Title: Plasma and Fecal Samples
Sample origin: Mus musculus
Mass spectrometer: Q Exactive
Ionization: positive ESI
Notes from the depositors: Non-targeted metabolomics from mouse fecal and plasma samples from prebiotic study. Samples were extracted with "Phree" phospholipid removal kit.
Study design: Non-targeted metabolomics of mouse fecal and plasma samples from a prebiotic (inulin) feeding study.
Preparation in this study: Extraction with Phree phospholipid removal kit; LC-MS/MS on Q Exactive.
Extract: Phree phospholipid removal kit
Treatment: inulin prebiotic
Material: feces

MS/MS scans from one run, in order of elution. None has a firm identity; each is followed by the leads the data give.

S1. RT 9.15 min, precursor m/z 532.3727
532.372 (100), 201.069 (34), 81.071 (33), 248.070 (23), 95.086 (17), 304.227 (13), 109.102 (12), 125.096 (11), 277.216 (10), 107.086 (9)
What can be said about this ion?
Low-mass fragments fit 125.096 C8H13O+, 109.102 C8H13+, 107.086 C8H11+, 95.086 C7H11+, 81.071 C6H9+. No formula scored well. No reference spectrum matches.

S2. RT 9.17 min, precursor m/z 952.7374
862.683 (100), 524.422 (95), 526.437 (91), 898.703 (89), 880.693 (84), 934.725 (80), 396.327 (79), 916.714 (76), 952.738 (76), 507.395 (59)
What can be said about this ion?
Mass differences fit H2O to 934.725, 2 H2O to 916.714. No formula scored well. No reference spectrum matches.

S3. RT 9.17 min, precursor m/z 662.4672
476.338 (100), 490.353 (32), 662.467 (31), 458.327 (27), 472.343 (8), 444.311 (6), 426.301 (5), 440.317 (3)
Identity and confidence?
Tentative composition C38H64NO8+. Another ion of the same compound would help confirm this.
Peak formulas, by exact mass: 662.467: C38H64NO8+ (precursor) | 490.353: C29H48NO5+ | 476.338: C28H46NO5+ | 472.343: C29H46NO4+ | 458.327: C28H44NO4+ | 444.311: C27H42NO4+ | 426.301: C27H40NO3+

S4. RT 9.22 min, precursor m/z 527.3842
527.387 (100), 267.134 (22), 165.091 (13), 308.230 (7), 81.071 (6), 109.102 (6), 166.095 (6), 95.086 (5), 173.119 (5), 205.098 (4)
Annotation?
Low-mass fragments fit 173.119 C9H17O3+, 109.102 C8H13+, 95.086 C7H11+, 81.071 C6H9+. No formula scored well. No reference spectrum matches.

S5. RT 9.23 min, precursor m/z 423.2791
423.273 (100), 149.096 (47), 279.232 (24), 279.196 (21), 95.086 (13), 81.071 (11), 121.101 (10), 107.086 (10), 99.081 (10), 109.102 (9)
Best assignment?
Low-mass fragments fit 121.101 C9H13+, 109.102 C8H13+, 107.086 C8H11+, 99.081 C6H11O+, 95.086 C7H11+, 81.071 C6H9+. No formula scored well. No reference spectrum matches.

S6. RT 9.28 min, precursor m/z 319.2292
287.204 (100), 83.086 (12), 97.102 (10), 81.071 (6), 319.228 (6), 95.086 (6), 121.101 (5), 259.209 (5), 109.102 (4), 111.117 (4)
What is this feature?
Tentative composition C20H31O3+. Some main peaks are unassigned, so the spectrum may be mixed.

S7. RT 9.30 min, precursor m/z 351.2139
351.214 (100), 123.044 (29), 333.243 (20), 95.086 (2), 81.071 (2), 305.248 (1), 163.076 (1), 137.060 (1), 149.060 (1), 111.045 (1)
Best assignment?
Tentative composition C18H32NaO5+. Another ion of the same compound would help confirm this.
Peak formulas, by exact mass: 351.214: C18H32NaO5+ (precursor) | 163.076: C10H11O2+ | 123.044: C7H7O2+ | 95.086: C7H11+ | 81.071: C6H9+

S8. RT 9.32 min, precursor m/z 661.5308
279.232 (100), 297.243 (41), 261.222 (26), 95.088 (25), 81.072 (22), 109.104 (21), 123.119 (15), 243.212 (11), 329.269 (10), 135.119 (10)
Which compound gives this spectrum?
Tentative formulas, best first: C43H69N2O3+ (score 0.10, explains 51%). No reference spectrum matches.

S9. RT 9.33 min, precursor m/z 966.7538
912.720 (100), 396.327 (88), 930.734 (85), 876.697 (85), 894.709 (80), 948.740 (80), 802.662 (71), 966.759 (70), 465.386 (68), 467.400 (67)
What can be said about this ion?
Mass differences fit 2 H2O to 930.734. No formula scored well. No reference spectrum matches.

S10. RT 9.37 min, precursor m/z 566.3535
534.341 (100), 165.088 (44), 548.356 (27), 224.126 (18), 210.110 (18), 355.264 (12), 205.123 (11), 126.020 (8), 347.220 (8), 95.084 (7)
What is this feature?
Tentative composition C31H52NO6S+. A better scan would help confirm this.

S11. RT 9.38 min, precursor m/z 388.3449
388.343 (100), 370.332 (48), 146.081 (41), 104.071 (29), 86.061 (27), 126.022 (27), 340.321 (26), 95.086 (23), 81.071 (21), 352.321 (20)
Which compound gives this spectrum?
Low-mass fragments fit 146.081 C6H12NO3+, 104.071 C4H10NO2+, 95.086 C7H11+, 86.061 C4H8NO+, 81.071 C6H9+. No formula scored well. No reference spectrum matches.

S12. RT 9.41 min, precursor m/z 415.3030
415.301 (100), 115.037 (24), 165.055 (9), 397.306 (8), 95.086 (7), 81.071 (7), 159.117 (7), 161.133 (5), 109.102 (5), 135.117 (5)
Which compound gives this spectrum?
Low-mass fragments fit 161.133 C12H17+, 159.117 C12H15+, 135.117 C10H15+, 109.102 C8H13+, 95.086 C7H11+, 81.071 C6H9+. No formula scored well. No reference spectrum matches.

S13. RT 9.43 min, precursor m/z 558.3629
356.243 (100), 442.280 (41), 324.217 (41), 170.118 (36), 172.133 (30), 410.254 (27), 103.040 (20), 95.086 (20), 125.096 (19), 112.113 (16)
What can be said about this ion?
Tentative formulas, best first: C29H52NO9+ (score 0.66, explains 100%). Under C29H52NO9+: fragments: 442.280 C23H40NO7+, 410.254 C22H36NO6+, 356.243 C19H34NO5+, 324.217 C18H30NO4+, 172.133 C9H18NO2+, 170.118 C9H16NO2+, 125.096 C8H13O+, 112.113 C7H14N+, 103.040 C4H7O3+, 95.086 C7H11+. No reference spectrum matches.

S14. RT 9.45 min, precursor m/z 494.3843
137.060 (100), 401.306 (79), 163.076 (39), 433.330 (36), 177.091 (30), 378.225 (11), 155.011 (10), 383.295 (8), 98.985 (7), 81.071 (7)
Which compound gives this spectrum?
Tentative composition C29H52NO5+.
Peak formulas, by exact mass: 401.306: C26H41O3+ (C3H11NO2 lost) | 383.295: C26H39O2+ | 177.091: C11H13O2+ | 163.076: C10H11O2+ | 137.060: C8H9O2+ | 81.071: C6H9+

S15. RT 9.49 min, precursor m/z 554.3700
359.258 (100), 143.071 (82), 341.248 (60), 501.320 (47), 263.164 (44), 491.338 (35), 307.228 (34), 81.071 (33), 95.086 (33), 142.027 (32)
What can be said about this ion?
Tentative composition C30H52NO8+.
Peak formulas, by exact mass: 501.320: C30H45O6+ (2 H2O + NH3 lost) | 491.338: C29H47O6+ (CH5NO2 lost) | 359.258: C23H35O3+ | 307.228: C19H31O3+ | 263.164: C16H23O3+ | 143.071: C7H11O3+ | 142.027: C6H6O4+• | 95.086: C7H11+ | 81.071: C6H9+
